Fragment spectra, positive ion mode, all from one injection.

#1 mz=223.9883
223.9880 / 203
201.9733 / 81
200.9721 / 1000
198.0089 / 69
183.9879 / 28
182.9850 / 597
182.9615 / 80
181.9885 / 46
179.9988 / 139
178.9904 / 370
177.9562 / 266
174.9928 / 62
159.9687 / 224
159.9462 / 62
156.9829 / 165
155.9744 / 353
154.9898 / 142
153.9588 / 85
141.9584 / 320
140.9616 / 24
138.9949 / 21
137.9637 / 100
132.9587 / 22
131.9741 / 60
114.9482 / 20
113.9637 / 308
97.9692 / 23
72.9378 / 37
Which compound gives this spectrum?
Reads as inorganic or metal-containing ion. tR 25.6 min.

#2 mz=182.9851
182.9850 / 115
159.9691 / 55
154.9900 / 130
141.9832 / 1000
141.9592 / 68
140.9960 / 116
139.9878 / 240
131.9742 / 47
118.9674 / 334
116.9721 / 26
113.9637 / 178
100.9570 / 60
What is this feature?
Reads as inorganic or metal-containing ion. A better scan would help confirm this. tR 25.6 min.

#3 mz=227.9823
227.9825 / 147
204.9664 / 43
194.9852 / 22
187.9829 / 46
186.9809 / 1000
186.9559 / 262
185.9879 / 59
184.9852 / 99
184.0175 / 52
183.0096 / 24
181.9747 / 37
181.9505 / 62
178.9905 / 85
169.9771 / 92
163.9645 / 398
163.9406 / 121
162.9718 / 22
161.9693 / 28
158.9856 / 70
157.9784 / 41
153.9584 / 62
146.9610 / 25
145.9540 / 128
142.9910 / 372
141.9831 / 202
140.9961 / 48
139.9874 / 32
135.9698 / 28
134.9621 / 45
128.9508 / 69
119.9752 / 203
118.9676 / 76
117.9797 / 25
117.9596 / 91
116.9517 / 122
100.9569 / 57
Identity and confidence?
Reads as inorganic or metal-containing ion. tR 25.6 min.

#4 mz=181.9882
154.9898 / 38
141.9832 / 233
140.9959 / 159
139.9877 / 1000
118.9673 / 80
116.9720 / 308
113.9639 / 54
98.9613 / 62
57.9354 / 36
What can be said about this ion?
Reads as inorganic or metal-containing ion. tR 25.6 min.

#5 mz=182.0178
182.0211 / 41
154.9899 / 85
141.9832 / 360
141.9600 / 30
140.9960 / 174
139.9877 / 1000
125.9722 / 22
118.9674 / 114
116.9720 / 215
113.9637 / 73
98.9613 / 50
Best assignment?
Reads as inorganic or metal-containing ion. tR 25.6 min.

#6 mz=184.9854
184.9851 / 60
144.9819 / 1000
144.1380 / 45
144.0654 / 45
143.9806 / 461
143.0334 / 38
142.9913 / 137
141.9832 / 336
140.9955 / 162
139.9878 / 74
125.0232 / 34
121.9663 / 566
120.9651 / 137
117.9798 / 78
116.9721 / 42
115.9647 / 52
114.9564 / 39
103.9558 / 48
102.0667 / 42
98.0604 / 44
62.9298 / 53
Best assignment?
Reads as inorganic or metal-containing ion. tR 25.6 min.

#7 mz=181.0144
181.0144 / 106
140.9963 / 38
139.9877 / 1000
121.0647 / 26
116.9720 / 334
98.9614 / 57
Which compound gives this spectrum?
Reads as inorganic or metal-containing ion. tR 25.6 min.

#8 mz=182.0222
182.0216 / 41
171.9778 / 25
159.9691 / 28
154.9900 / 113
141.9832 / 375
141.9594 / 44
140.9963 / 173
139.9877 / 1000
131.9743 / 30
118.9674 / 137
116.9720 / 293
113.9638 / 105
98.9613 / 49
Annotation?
Reads as inorganic or metal-containing ion. tR 25.6 min.

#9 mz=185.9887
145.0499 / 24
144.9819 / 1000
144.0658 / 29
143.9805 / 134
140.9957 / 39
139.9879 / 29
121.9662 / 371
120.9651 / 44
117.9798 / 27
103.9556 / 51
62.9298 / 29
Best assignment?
Reads as inorganic or metal-containing ion. tR 25.6 min.

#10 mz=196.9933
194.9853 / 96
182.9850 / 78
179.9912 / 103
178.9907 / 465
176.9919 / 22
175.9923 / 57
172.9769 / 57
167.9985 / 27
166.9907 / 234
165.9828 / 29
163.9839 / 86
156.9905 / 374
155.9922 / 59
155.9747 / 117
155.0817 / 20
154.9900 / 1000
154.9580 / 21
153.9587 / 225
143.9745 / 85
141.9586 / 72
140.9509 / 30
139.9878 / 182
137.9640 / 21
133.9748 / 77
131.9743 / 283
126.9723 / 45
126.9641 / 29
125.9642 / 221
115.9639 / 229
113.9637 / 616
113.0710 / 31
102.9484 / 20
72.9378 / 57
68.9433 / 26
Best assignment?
Reads as inorganic or metal-containing ion. tR 25.6 min.

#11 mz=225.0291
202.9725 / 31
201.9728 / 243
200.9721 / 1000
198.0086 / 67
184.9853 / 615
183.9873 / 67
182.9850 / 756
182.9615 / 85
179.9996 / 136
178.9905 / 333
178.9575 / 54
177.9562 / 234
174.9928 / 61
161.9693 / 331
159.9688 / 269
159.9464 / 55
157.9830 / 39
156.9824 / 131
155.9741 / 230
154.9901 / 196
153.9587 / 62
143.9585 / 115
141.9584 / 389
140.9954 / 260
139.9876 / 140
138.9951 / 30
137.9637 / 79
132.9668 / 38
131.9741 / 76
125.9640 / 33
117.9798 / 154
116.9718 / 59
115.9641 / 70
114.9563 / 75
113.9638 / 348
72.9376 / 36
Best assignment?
Reads as inorganic or metal-containing ion. tR 25.6 min.

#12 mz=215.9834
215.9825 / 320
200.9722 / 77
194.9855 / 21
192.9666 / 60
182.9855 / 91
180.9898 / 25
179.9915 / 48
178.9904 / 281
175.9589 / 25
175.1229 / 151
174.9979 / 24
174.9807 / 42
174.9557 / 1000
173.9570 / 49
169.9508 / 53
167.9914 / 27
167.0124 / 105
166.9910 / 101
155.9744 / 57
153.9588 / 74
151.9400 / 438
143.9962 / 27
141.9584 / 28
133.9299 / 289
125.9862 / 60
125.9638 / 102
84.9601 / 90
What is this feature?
Reads as inorganic or metal-containing ion. tR 25.7 min.

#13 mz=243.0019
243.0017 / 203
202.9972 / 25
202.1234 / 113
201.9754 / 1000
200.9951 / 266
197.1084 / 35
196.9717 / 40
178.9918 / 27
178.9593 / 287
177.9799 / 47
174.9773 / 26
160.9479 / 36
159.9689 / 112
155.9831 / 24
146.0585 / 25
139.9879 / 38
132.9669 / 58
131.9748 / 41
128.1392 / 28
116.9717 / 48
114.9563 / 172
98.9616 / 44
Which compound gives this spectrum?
Reads as inorganic or metal-containing ion. tR 25.7 min.

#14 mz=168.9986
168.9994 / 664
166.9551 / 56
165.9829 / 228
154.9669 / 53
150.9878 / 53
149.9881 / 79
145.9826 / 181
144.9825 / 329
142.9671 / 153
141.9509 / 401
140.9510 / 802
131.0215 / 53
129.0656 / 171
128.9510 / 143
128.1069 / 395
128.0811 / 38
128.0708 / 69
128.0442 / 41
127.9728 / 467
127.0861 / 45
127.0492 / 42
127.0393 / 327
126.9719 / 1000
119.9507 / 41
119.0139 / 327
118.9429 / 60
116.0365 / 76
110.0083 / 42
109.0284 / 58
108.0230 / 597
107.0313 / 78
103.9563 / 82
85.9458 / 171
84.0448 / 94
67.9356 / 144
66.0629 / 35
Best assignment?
Unknown. tR 25.7 min.

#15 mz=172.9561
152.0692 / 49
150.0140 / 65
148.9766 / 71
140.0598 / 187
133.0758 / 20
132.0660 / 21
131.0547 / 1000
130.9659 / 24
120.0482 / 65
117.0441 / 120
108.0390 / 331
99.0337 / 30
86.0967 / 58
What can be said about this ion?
Unassigned. tR 25.7 min.

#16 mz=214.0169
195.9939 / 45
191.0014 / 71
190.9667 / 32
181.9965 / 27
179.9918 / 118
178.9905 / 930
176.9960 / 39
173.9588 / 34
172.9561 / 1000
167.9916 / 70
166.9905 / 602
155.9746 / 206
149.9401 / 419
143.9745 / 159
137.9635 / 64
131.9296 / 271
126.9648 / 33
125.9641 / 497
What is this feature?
Reads as inorganic or metal-containing ion. tR 25.7 min.

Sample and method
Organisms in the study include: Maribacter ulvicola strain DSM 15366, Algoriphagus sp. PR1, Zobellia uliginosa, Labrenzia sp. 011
Medium: marine broth
Extract: SPE with methanol steps (20, 50, 100%)
Project: SPE extracts of four marine bacteria cultured in marine broth
